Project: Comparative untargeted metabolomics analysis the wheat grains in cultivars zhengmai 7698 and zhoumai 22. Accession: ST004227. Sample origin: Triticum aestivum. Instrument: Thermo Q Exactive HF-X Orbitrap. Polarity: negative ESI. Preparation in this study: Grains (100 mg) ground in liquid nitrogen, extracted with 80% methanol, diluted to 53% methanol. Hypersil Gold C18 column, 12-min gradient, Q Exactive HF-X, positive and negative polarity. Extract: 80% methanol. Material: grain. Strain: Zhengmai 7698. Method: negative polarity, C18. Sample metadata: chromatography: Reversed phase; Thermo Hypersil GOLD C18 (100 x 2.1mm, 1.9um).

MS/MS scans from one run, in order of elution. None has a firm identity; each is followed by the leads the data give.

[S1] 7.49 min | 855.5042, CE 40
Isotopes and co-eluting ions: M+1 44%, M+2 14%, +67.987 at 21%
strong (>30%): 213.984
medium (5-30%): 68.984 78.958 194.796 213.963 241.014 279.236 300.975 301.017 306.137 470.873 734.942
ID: Best ion formula, uncertain: C45H76O13P-. A better scan would help confirm this.

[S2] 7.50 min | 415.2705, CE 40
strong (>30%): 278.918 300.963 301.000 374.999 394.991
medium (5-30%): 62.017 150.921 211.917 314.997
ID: Best ion formula, uncertain: C22H39O7-. A better scan would help confirm this. Much of the strong signal is not assigned to this ion. The spectrum may be mixed.

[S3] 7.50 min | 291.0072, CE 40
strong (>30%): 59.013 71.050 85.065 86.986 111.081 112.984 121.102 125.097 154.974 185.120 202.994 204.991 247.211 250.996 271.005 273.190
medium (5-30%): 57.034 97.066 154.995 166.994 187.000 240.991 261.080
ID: Not annotated. The spectrum may be mixed.

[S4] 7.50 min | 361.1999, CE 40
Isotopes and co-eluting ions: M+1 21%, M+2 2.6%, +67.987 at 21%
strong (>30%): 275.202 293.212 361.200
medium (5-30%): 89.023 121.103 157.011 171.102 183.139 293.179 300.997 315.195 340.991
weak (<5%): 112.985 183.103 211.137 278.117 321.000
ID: No confident match or formula.

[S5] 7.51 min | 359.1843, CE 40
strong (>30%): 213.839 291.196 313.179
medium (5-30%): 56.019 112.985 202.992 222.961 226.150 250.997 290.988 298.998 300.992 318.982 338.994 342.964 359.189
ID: Best ion formula, uncertain: C19H28NaO5-. This ion alone may not settle the call. The spectrum may be mixed.

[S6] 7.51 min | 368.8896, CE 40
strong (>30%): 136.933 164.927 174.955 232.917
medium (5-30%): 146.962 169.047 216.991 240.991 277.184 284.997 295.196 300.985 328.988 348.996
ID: Reads as inorganic or metal-containing ion. (p = 0.80) The spectrum may be mixed.

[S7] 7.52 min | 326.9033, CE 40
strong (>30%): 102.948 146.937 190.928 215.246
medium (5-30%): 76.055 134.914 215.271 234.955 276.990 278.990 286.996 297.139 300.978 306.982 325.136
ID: Reads as inorganic or metal-containing ion. A better scan would help confirm this. (p = 0.78) The spectrum may be mixed.

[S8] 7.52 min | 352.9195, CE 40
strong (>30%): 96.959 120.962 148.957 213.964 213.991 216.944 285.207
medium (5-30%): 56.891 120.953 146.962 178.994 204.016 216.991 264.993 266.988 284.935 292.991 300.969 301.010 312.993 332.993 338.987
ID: Reads as inorganic or metal-containing ion. (p = 0.80) The spectrum may be mixed.
